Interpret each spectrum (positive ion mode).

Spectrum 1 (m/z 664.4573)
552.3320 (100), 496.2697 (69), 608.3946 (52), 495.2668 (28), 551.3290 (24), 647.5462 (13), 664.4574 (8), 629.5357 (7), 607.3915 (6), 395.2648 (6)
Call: [M+H]+ of C42H63O4P; best candidate, uncertain: Tris(2,4-di-tert-butylphenyl)phosphate, CC(C)(C)c1ccc(OP(=O)(Oc2ccc(C(C)(C)C)cc2C(C)(C)C)Oc2ccc(C(C)(C)C)cc2C(C)(C)C)c(C(C)(C)C)c1. The selected precursor is its M+1 isotope peak. Observed at 21.3 min.

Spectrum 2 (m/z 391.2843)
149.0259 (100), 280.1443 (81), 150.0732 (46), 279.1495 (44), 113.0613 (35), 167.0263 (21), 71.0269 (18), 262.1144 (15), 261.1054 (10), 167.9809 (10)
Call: Tentative composition C24H39O4+. Some main peaks are unassigned, so the spectrum may be mixed. Observed at 21.3 min.

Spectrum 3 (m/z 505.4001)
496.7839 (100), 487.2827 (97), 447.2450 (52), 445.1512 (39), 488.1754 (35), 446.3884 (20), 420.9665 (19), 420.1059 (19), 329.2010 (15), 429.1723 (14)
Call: Tentative composition C30H53N2O4+. A better scan would help confirm this. Some main peaks are unassigned, so the spectrum may be mixed. Observed at 20.4 min.

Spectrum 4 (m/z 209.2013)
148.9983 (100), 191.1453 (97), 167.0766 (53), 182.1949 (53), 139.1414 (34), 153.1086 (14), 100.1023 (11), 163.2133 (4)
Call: Composition C13H25N2+; not identified further. A better scan would help confirm this. Some main peaks are unassigned, so the spectrum may be mixed. Observed at 21.9 min.

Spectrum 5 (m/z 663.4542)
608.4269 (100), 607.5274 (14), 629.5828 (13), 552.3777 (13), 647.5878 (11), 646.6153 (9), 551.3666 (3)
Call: Composition C42H64O4P+; not identified further. A better scan would help confirm this. Observed at 21.8 min.

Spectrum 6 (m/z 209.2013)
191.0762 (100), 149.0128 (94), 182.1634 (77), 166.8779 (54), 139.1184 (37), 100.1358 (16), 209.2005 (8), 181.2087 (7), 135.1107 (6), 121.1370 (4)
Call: Composition C13H25N2+; not identified further. A better scan would help confirm this. Some main peaks are unassigned, so the spectrum may be mixed. Observed at 22.3 min.

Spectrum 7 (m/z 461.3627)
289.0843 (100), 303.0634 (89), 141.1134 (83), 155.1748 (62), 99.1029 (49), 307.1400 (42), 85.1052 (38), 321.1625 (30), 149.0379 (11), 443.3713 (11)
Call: Composition C29H49O4+; not identified further. A better scan would help confirm this. Some main peaks are unassigned, so the spectrum may be mixed. Observed at 21.3 min.

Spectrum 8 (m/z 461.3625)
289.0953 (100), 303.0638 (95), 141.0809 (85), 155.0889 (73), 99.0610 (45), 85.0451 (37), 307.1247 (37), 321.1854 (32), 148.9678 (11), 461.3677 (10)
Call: Composition C29H49O4+; not identified further. A better scan would help confirm this. Some main peaks are unassigned, so the spectrum may be mixed. Observed at 22.2 min.

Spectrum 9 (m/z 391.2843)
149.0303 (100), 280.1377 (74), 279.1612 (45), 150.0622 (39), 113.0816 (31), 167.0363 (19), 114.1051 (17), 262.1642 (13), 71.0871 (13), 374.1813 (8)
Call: Tentative composition C24H39O4+. Some main peaks are unassigned, so the spectrum may be mixed. Observed at 22.0 min.

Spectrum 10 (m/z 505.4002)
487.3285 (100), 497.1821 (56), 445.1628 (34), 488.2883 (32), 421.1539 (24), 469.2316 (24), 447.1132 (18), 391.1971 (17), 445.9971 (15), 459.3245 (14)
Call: Tentative composition C30H53N2O4+. A better scan would help confirm this. Some main peaks are unassigned, so the spectrum may be mixed. Observed at 21.2 min.

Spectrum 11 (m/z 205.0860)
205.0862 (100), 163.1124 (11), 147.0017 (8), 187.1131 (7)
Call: Composition C12H13O3+; not identified further. A better scan would help confirm this. Observed at 20.4 min.

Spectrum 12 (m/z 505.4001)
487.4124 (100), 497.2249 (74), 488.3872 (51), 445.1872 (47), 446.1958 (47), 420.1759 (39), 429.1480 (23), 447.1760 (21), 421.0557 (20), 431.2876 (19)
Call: Tentative composition C30H53N2O4+. A better scan would help confirm this. Some main peaks are unassigned, so the spectrum may be mixed. Observed at 21.6 min.

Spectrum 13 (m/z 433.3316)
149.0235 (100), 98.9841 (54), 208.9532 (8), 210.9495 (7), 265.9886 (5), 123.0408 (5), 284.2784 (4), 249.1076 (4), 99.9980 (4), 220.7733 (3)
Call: Tentative composition C27H45O4+. Observed at 20.6 min.
Structure candidates for C27H44O4 [M+H]+, most likely first: 16% 2-O-decyl 1-O-nonyl benzene-1,2-dicarboxylate, CCCCCCCCCCOC(=O)c1ccccc1C(=O)OCCCCCCCCC | 84% other
Peak assignments: 149.0235 = C8H5O3+

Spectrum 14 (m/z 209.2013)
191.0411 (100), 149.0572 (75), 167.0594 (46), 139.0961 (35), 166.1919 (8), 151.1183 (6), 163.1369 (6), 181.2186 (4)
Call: Composition C13H25N2+; not identified further. A better scan would help confirm this. Some main peaks are unassigned, so the spectrum may be mixed. Observed at 21.5 min.

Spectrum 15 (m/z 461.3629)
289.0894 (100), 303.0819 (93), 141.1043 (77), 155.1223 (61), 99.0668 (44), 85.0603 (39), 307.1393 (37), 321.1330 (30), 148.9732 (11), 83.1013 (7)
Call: Composition C29H49O4+; not identified further. A better scan would help confirm this. Some main peaks are unassigned, so the spectrum may be mixed. Observed at 20.7 min.

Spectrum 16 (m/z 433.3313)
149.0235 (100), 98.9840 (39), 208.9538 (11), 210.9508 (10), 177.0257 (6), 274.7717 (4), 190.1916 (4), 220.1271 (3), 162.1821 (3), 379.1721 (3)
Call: Tentative composition C27H45O4+. Observed at 22.0 min.
Structure candidates for C27H44O4 [M+H]+, most likely first: 16% 2-O-decyl 1-O-nonyl benzene-1,2-dicarboxylate, CCCCCCCCCCOC(=O)c1ccccc1C(=O)OCCCCCCCCC | 84% other
Peak assignments: 149.0235 = C8H5O3+

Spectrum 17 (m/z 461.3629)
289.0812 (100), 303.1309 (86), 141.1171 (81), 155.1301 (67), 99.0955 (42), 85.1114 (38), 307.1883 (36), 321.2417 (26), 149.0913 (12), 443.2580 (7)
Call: Composition C29H49O4+; not identified further. A better scan would help confirm this. Some main peaks are unassigned, so the spectrum may be mixed. Observed at 20.5 min.

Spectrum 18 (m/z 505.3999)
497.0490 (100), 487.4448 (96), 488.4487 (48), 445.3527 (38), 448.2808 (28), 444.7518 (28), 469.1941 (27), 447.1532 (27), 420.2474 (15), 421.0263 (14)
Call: Tentative composition C30H53N2O4+. A better scan would help confirm this. Some main peaks are unassigned, so the spectrum may be mixed. Observed at 21.8 min.

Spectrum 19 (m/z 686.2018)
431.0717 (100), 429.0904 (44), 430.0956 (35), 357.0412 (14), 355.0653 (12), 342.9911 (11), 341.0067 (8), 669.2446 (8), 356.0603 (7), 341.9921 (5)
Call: Reads as siloxane background ion. A better scan would help confirm this. Observed at 21.6 min.

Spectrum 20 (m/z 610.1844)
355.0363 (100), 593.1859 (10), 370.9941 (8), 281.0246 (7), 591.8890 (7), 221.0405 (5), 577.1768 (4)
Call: Reads as siloxane background ion. A better scan would help confirm this. Observed at 20.6 min.

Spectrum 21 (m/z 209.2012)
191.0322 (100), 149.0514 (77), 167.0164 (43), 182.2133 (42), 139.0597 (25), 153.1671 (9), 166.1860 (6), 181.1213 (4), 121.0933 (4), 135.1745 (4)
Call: Composition C13H25N2+; not identified further. A better scan would help confirm this. Some main peaks are unassigned, so the spectrum may be mixed. Observed at 20.3 min.

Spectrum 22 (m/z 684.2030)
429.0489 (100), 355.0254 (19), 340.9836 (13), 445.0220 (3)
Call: Reads as siloxane background ion. A better scan would help confirm this. Observed at 21.6 min.

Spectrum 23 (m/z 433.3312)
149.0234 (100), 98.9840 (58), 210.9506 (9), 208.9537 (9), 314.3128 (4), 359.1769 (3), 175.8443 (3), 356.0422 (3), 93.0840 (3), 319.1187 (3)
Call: Tentative composition C27H45O4+. Observed at 20.2 min.
Structure candidates for C27H44O4 [M+H]+, most likely first: 16% 2-O-decyl 1-O-nonyl benzene-1,2-dicarboxylate, CCCCCCCCCCOC(=O)c1ccccc1C(=O)OCCCCCCCCC | 84% other
Peak assignments: 149.0234 = C8H5O3+

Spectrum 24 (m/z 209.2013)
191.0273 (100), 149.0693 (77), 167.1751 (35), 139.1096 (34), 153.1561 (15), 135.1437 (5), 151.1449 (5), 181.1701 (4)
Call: Composition C13H25N2+; not identified further. A better scan would help confirm this. Some main peaks are unassigned, so the spectrum may be mixed. Observed at 22.1 min.

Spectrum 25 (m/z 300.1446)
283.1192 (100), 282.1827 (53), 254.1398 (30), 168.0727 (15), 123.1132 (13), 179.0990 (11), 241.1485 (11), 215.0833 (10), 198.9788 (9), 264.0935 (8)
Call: Losses from the precursor: NH3 to 283.1192, CH2O2 to 254.1398. No formula scored well. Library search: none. Observed at 20.8 min.

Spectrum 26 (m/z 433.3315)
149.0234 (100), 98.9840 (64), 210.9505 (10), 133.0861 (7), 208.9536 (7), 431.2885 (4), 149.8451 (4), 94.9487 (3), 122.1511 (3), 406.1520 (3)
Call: Tentative composition C27H45O4+. Observed at 20.8 min.
Structure candidates for C27H44O4 [M+H]+, most likely first: 16% 2-O-decyl 1-O-nonyl benzene-1,2-dicarboxylate, CCCCCCCCCCOC(=O)c1ccccc1C(=O)OCCCCCCCCC | 84% other
Peak assignments: 149.0234 = C8H5O3+

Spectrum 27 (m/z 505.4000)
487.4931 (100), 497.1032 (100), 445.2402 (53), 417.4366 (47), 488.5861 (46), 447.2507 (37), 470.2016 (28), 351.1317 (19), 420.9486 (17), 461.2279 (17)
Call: Tentative composition C30H53N2O4+. A better scan would help confirm this. Some main peaks are unassigned, so the spectrum may be mixed. Observed at 22.1 min.

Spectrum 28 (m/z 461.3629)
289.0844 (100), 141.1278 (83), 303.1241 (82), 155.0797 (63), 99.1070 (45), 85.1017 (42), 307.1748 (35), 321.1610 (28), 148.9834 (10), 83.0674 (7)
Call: Composition C29H49O4+; not identified further. A better scan would help confirm this. Some main peaks are unassigned, so the spectrum may be mixed. Observed at 22.4 min.

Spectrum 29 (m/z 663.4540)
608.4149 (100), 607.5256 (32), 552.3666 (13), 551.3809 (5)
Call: [M+H]+ of C42H63O4P, probably Tris(2,4-di-tert-butylphenyl)phosphate, CC(C)(C)c1ccc(OP(=O)(Oc2ccc(C(C)(C)C)cc2C(C)(C)C)Oc2ccc(C(C)(C)C)cc2C(C)(C)C)c(C(C)(C)C)c1. Class: Organic phosphoric acids and derivatives. A better scan would help confirm this. Observed at 21.0 min.
Structure candidates for C42H63O4P [M+H]+, most likely first: 78% Tris(2,4-di-tert-butylphenyl)phosphate, CC(C)(C)c1ccc(OP(=O)(Oc2ccc(C(C)(C)C)cc2C(C)(C)C)Oc2ccc(C(C)(C)C)cc2C(C)(C)C)c(C(C)(C)C)c1 | 22% other

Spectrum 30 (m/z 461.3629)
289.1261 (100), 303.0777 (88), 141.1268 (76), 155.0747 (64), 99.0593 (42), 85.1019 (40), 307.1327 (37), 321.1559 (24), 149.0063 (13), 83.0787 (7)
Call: Composition C29H49O4+; not identified further. A better scan would help confirm this. Some main peaks are unassigned, so the spectrum may be mixed. Observed at 21.8 min.

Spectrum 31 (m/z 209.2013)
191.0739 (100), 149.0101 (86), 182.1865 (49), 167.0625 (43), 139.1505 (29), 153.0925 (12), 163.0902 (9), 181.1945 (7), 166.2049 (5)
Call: Composition C13H25N2+; not identified further. A better scan would help confirm this. Some main peaks are unassigned, so the spectrum may be mixed. Observed at 20.1 min.

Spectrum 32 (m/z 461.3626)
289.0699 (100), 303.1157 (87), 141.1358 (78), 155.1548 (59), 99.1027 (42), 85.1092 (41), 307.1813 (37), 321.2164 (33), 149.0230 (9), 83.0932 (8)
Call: Composition C29H49O4+; not identified further. A better scan would help confirm this. Some main peaks are unassigned, so the spectrum may be mixed. Observed at 21.7 min.

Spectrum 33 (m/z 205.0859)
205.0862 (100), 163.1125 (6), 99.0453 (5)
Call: Tentative composition C12H13O3+. A better scan would help confirm this. Observed at 20.9 min.

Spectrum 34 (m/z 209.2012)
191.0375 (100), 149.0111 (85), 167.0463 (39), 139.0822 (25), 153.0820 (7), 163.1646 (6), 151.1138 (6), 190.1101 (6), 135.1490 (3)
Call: Composition C13H25N2+; not identified further. A better scan would help confirm this. Some main peaks are unassigned, so the spectrum may be mixed. Observed at 20.9 min.

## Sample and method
MS platform: LTQ Velos ETD
This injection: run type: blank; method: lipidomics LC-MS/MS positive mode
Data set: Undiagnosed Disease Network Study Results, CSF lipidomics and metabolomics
